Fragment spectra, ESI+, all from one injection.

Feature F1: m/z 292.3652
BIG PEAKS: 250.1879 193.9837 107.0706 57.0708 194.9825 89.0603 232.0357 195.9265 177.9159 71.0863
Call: Small ions: 89.0603 C4H9O2+, 71.0863 C5H11+. Often a marker: 89.0603 (polyethylene glycol unit); isomers are possible. Formula: undetermined. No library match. Collision energy 25.

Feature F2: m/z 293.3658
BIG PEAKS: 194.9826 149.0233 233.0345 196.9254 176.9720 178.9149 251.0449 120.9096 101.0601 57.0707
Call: Small ions: 57.0707 C4H9+. Formula: undetermined. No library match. Collision energy 25.

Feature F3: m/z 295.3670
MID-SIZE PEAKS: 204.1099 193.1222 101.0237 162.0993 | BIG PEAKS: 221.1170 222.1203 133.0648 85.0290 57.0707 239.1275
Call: Small ions: 85.0290 C4H5O2+, 57.0707 C4H9+. Formula: undetermined. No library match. Collision energy 25.

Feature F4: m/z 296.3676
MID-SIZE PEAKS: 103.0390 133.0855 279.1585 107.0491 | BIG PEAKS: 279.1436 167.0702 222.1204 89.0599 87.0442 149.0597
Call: Small ions: 89.0599 C4H9O2+, 87.0442 C4H7O2+. Often a marker: 89.0599 (polyethylene glycol unit); isomers are possible. Formula: undetermined. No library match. Collision energy 25.

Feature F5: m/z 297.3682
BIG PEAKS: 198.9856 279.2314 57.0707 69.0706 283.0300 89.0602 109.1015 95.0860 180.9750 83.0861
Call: Small ions: 95.0860 C7H11+, 89.0602 C4H9O2+, 83.0861 C6H11+, 69.0706 C5H9+, 57.0707 C4H9+. Often a marker: 89.0602 (polyethylene glycol unit); isomers are possible. Formula: undetermined. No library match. Collision energy 25.

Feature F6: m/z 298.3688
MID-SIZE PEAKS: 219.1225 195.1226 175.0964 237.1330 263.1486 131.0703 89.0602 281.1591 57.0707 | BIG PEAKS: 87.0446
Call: Small ions: 89.0602 C4H9O2+, 87.0446 C4H7O2+, 57.0707 C4H9+. Formula: undetermined. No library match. Collision energy 25.

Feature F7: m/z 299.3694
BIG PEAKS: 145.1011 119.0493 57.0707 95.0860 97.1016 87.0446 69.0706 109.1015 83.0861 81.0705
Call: Small ions: 97.1016 C7H13+, 95.0860 C7H11+, 87.0446 C4H7O2+, 83.0861 C6H11+, 81.0705 C6H9+, 69.0706 C5H9+, 57.0707 C4H9+. Formula: undetermined. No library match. Collision energy 25.

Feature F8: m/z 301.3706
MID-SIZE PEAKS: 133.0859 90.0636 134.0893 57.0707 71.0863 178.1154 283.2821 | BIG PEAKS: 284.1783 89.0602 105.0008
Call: Small ions: 89.0602 C4H9O2+, 71.0863 C5H11+, 57.0707 C4H9+. Often a marker: 89.0602 (polyethylene glycol unit); isomers are possible. Formula: undetermined. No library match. Collision energy 25.

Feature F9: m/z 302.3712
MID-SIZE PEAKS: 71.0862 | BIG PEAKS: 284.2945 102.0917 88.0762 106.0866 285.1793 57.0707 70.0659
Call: Small ions: 102.0917 C5H12NO+, 88.0762 C4H10NO+, 71.0862 C5H11+, 70.0659 C4H8N+, 57.0707 C4H9+. Often a marker: 70.0659 (proline immonium); isomers are possible. Formula: undetermined. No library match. Collision energy 25.

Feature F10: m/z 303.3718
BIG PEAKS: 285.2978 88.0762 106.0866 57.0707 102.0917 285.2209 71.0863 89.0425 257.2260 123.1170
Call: Small ions: 102.0917 C5H12NO+, 88.0762 C4H10NO+, 71.0863 C5H11+, 57.0707 C4H9+. Formula: undetermined. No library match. Collision energy 25.

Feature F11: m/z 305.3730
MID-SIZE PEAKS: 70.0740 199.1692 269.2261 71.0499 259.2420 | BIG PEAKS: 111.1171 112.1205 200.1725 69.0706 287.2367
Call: Small ions: 71.0499 C4H7O+, 69.0706 C5H9+. Formula: undetermined. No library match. Collision energy 25.

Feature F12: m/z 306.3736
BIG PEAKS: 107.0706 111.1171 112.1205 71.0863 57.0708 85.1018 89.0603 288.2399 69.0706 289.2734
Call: Small ions: 89.0603 C4H9O2+, 85.1018 C6H13+, 71.0863 C5H11+, 69.0706 C5H9+, 57.0708 C4H9+. Often a marker: 89.0603 (polyethylene glycol unit); isomers are possible. Formula: undetermined. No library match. Collision energy 25.

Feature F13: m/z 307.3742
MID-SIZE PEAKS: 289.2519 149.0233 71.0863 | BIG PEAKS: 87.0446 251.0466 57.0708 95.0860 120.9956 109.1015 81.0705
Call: Small ions: 95.0860 C7H11+, 87.0446 C4H7O2+, 81.0705 C6H9+, 71.0863 C5H11+. Formula: undetermined. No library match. Collision energy 25.

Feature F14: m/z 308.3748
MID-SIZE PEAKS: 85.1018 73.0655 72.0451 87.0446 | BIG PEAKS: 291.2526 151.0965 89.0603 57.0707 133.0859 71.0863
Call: Small ions: 89.0603 C4H9O2+, 87.0446 C4H7O2+, 85.1018 C6H13+, 73.0655 C4H9O+, 72.0451 C3H6NO+, 71.0863 C5H11+, 57.0707 C4H9+. Often a marker: 89.0603 (polyethylene glycol unit); isomers are possible. Formula: undetermined. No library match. Collision energy 25.

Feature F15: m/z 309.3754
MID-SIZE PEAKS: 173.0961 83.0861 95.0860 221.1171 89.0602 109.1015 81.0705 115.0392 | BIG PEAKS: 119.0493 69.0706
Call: Small ions: 109.1015 C8H13+, 95.0860 C7H11+, 89.0602 C4H9O2+, 83.0861 C6H11+, 81.0705 C6H9+, 69.0706 C5H9+. Often a marker: 89.0602 (polyethylene glycol unit); isomers are possible. Formula: undetermined. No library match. Collision energy 25.

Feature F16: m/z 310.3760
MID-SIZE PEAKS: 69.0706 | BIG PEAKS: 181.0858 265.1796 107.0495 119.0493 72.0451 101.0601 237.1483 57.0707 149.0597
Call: Small ions: 107.0495 C7H7O+, 101.0601 C5H9O2+, 72.0451 C3H6NO+, 69.0706 C5H9+, 57.0707 C4H9+. Formula: undetermined. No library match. Collision energy 25.

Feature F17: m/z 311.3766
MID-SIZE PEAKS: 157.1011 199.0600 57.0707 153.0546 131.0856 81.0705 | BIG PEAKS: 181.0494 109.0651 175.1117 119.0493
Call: Small ions: 109.0651 C7H9O+, 81.0705 C6H9+, 57.0707 C4H9+. Formula: undetermined. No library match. Collision energy 25.

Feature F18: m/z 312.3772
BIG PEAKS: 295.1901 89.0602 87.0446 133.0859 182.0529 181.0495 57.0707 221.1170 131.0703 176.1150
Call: Small ions: 89.0602 C4H9O2+, 87.0446 C4H7O2+, 57.0707 C4H9+. Often a marker: 89.0602 (polyethylene glycol unit); isomers are possible. Formula: undetermined. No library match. Collision energy 25.

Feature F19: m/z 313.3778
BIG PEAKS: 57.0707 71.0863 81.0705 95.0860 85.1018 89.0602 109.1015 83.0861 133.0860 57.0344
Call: Small ions: 109.1015 C8H13+, 95.0860 C7H11+, 89.0602 C4H9O2+, 85.1018 C6H13+, 83.0861 C6H11+, 81.0705 C6H9+, 71.0863 C5H11+, 57.0707 C4H9+, 57.0344 C3H5O+. Often a marker: 89.0602 (polyethylene glycol unit); isomers are possible. Formula: undetermined. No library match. Collision energy 25.

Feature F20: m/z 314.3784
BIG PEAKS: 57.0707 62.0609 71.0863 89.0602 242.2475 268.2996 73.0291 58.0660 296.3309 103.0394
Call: Small ions: 103.0394 C4H7O3+, 89.0602 C4H9O2+, 73.0291 C3H5O2+, 71.0863 C5H11+, 62.0609 C2H8NO+, 58.0660 C3H8N+, 57.0707 C4H9+. Often a marker: 89.0602 (polyethylene glycol unit); isomers are possible. Formula: undetermined. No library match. Collision energy 25.

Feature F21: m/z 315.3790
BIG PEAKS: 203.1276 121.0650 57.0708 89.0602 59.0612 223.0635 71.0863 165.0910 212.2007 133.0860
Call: Small ions: 89.0602 C4H9O2+, 71.0863 C5H11+, 59.0612 C2H7N2+. Often a marker: 89.0602 (polyethylene glycol unit); isomers are possible. Formula: undetermined. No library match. Collision energy 25.

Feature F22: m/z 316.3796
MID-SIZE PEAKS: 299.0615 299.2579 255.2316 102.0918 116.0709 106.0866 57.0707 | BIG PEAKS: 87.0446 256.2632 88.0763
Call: Small ions: 106.0866 C4H12NO2+, 102.0918 C5H12NO+, 88.0763 C4H10NO+, 87.0446 C4H7O2+, 57.0707 C4H9+. Formula: undetermined. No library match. Collision energy 25.

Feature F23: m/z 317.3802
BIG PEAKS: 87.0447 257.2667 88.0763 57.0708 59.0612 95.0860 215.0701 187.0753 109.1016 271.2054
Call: Small ions: 109.1016 C8H13+, 95.0860 C7H11+, 88.0763 C4H10NO+, 87.0447 C4H7O2+, 59.0612 C2H7N2+. Formula: undetermined. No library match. Collision energy 25.

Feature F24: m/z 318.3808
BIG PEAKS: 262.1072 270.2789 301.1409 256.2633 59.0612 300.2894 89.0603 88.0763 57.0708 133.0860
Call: Small ions: 89.0603 C4H9O2+, 88.0763 C4H10NO+, 59.0612 C2H7N2+. Often a marker: 89.0603 (polyethylene glycol unit); isomers are possible. Formula: undetermined. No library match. Collision energy 25.

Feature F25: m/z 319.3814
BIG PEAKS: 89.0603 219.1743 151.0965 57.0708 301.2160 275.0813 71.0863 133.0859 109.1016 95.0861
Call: Small ions: 109.1016 C8H13+, 95.0861 C7H11+, 89.0603 C4H9O2+, 71.0863 C5H11+. Often a marker: 89.0603 (polyethylene glycol unit); isomers are possible. Formula: undetermined. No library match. Collision energy 25.

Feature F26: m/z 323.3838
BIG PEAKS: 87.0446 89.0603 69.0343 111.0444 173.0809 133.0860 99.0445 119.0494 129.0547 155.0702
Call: Small ions: 111.0444 C6H7O2+, 99.0445 C5H7O2+, 89.0603 C4H9O2+, 87.0446 C4H7O2+, 69.0343 C4H5O+. Often a marker: 89.0603 (polyethylene glycol unit); isomers are possible. Formula: undetermined. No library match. Collision energy 25.

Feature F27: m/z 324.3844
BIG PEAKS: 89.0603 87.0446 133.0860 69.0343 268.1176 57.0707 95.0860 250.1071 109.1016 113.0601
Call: Small ions: 113.0601 C6H9O2+, 109.1016 C8H13+, 95.0860 C7H11+, 89.0603 C4H9O2+, 87.0446 C4H7O2+, 69.0343 C4H5O+, 57.0707 C4H9+. Often a marker: 89.0603 (polyethylene glycol unit); isomers are possible. Formula: undetermined. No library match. Collision energy 25.

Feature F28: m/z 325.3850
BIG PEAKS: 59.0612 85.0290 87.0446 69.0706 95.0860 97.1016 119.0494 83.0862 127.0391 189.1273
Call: Small ions: 97.1016 C7H13+, 95.0860 C7H11+, 87.0446 C4H7O2+, 85.0290 C4H5O2+, 83.0862 C6H11+, 69.0706 C5H9+, 59.0612 C2H7N2+. Formula: undetermined. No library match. Collision energy 25.

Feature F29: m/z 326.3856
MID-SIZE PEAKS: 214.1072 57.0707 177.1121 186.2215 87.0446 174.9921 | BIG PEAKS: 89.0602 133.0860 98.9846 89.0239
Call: Small ions: 89.0602 C4H9O2+, 89.0239 C3H5O3+, 87.0446 C4H7O2+, 57.0707 C4H9+. Often a marker: 89.0602 (polyethylene glycol unit); isomers are possible. Formula: undetermined. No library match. Collision energy 25.

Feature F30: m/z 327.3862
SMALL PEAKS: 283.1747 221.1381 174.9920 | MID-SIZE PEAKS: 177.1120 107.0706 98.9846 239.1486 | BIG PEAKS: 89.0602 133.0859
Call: Small ions: 107.0706 C4H11O3+, 89.0602 C4H9O2+. Often a marker: 89.0602 (polyethylene glycol unit); isomers are possible. Formula: undetermined. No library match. Collision energy 25.

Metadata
Species: Mus musculus
Mass spectrometer: Thermo Q Exactive Plus Orbitrap
Preparation in this study: Liver homogenized in water, extracted with CHCl3/MeOH with internal standards, phase separation with ammonium acetate; direct infusion ESI positive on Q Exactive Plus, LipidXplorer quantification.
Run details: treatment: 500 nm polystyrene microplastic; dose: 100 mg/kg body weight weekly; material: liver; time: 12 weeks; sample source: Liver
Study: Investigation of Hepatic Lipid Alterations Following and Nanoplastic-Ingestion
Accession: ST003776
